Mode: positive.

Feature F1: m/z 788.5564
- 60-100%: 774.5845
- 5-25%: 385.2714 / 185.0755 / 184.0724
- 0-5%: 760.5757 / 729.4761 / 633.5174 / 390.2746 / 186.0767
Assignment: Tentative composition C46H79NO7P+. Much of the strong signal is not assigned to this ion. Elutes at 6.8 min.

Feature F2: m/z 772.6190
- 60-100%: 772.6166 [C44H87NO7P+ precursor]
- 25-60%: 184.0732 [C5H15NO4P+]
- 5-25%: 762.5975
- 0-5%: 185.0764
Assignment: C44H87NO7P+; most likely C44H86NO7P as [M+H]+. No structure assigned. Likely class: Glycerophospholipids. Elutes at 7.5 min.

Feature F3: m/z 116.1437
- 60-100%: 116.1422 [C7H18N+ precursor]
- 25-60%: 74.0975 [C4H12N+]
- 0-5%: 70.0720
Assignment: C7H18N+; most likely C7H17N as [M+H]+. No structure assigned. Likely class: Organonitrogen compounds. This scan alone may not settle the call. Elutes at 5.4 min.
Candidates for C7H17N [M+H]+, with the chance of each: Butylisopropylamine, CCCCNC(C)C, p=0.14; methanidyl(dipropyl)azanium, [CH2-][NH+](CCC)CCC, p=0.03; something else, p=0.83

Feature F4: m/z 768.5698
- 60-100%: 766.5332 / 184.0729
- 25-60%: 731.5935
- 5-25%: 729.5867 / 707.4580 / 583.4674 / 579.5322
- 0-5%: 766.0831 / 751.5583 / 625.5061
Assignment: Tentative composition C40H83NO10P+. Elutes at 6.1 min.

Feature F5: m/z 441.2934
- 60-100%: 413.2654 [C24H38NaO4+] / 149.0226 [C8H5O3+]
- 25-60%: 436.3401 / 391.2820
- 5-25%: 441.2937 [C26H42NaO4+ precursor] / 279.1593 [C16H23O4+] / 209.0829 / 191.0713 [C11H11O3+] / 167.0321 [C6H8NaO4+] / 88.1132
- 0-5%: 436.3162 / 419.3416 / 419.3136 / 393.2818 / 391.3104 / 376.2827 / 354.3700 / 338.3495 / 301.1369 / 211.0914 / 189.0244 / 150.0240
Assignment: C26H42NaO4+; most likely C26H42O4 as [M+Na]+. No structure assigned. Likely class: Benzene and substituted derivatives. Another ion of the same compound would help confirm this. Elutes at 5.1 min.

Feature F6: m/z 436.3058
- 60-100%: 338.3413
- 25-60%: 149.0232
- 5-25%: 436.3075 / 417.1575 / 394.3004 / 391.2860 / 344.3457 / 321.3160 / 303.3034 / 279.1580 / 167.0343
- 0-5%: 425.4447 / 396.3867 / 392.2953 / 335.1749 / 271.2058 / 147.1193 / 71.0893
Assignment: Ranked ion formulas (unconfirmed): C22H46NO5S+, score 0.16. Neutral losses: CH3NO to 391.2860. Elutes at 4.6 min.

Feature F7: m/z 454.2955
- 60-100%: 454.2908 [C21H45NO7P+ precursor] / 313.2727 [C19H37O3+]
- 25-60%: 436.2814 [C21H43NO6P+]
- 5-25%: 393.2376 [C19H38O6P+] / 282.2783 [C18H36NO+]
- 0-5%: 216.0635 / 155.0100
Assignment: A weak lead: LPE 16:0, C21H44NO7P, [M+H]+. Elutes at 1.7 min.

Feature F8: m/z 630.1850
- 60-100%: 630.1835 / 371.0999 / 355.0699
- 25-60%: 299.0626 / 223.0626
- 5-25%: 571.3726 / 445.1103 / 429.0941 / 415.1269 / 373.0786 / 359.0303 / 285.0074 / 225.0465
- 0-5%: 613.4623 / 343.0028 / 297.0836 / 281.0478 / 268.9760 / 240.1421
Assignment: Likely siloxane background ion. Elutes at 5.3 min.

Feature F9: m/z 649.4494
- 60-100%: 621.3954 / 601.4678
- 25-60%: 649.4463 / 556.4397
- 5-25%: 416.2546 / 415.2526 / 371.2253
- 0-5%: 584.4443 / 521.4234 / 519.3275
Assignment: Tentative composition C32H66NaO11+. Another ion of the same compound would help confirm this. Much of the strong signal is not assigned to this ion. Elutes at 1.6 min.

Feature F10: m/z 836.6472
- 60-100%: 184.0730 [C5H15NO4P+]
- 25-60%: 820.6171 [C48H87NO7P+]
- 5-25%: 814.6181
- 0-5%: 833.9286
Assignment: C49H91NO7P+; most likely C49H90NO7P as [M+H]+. No structure assigned. Elutes at 7.4 min.

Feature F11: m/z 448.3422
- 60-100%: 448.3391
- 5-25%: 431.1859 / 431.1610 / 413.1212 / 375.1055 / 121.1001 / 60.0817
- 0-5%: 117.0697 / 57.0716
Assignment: By mass alone: 117.0697 C9H9+, 60.0817 C3H10N+. Elutes at 1.3 min.

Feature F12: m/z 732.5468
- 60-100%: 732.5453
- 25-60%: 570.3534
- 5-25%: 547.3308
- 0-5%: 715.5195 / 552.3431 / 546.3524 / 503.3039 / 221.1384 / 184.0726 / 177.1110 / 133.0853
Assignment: Tentative composition C36H78NO13+. Elutes at 1.5 min.

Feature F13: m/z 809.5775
- 60-100%: 752.5165 [C42H75NO8P+]
- 5-25%: 809.5763 [C45H82N2O8P+ precursor] / 715.5695 / 693.4426 / 569.4513
- 0-5%: 547.4697 / 184.0723
Assignment: Tentative composition C45H82N2O8P+. Elutes at 5.8 min.

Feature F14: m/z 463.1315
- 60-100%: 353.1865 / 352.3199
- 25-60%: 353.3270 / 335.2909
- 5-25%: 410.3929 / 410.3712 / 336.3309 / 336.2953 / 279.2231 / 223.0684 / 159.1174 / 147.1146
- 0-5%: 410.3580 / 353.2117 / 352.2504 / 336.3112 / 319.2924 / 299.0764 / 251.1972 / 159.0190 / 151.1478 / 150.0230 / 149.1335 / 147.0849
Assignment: Tentative composition C23H22F3N2O3S+. This scan alone may not settle the call. Much of the strong signal is not assigned to this ion. Elutes at 2.1 min.

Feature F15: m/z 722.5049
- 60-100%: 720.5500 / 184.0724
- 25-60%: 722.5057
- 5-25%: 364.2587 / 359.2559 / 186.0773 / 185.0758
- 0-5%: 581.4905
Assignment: Tentative composition C41H73NO7P+. Elutes at 6.4 min.

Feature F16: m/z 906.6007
- 60-100%: 782.5661 / 781.5522 / 629.5467 [C41H73O4+]
- 5-25%: 906.6029 [C47H89NO13P+ precursor] / 889.5814 [C47H86O13P+] / 839.6075 / 780.5528 [C44H79NO8P+] / 184.0726 [C5H15NO4P+]
Assignment: The ion is C47H89NO13P+. Likely class: Glycerophospholipids. This scan alone may not settle the call. Elutes at 6.1 min.

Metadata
Run type: pooled QC
Study: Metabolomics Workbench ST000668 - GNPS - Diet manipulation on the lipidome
